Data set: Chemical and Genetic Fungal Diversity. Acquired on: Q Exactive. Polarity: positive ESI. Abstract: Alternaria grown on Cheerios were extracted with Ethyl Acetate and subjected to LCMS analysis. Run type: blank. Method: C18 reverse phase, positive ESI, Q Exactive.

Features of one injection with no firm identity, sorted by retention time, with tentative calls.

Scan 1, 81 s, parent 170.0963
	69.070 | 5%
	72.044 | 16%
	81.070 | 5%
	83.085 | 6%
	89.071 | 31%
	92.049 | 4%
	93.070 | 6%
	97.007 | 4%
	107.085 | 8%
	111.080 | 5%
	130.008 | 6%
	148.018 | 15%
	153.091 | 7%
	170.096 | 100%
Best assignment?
The ion is C12H12N+. This scan alone may not settle the call.

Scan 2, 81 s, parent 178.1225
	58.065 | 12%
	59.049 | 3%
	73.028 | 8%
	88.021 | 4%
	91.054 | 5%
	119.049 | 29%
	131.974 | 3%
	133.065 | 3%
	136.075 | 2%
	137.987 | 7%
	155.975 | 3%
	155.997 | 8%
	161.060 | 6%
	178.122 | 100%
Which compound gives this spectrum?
C11H16NO+; most likely C11H15NO as [M+H]+. No structure assigned.
Annotated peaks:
m/z 58.065 C3H8N+
m/z 59.049 C3H7O+
m/z 91.054 C7H7+ loss of C4H9NO
m/z 119.049 C8H7O+ loss of C3H9N
m/z 133.065 C9H9O+ loss of C2H7N
m/z 136.075 C8H10NO+ loss of C3H6
m/z 178.122 C11H16NO+ (precursor)

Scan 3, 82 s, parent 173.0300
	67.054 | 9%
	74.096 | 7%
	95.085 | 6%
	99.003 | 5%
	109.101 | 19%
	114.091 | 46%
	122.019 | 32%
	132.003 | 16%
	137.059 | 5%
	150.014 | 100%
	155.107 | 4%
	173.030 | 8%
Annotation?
No confident formula. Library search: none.
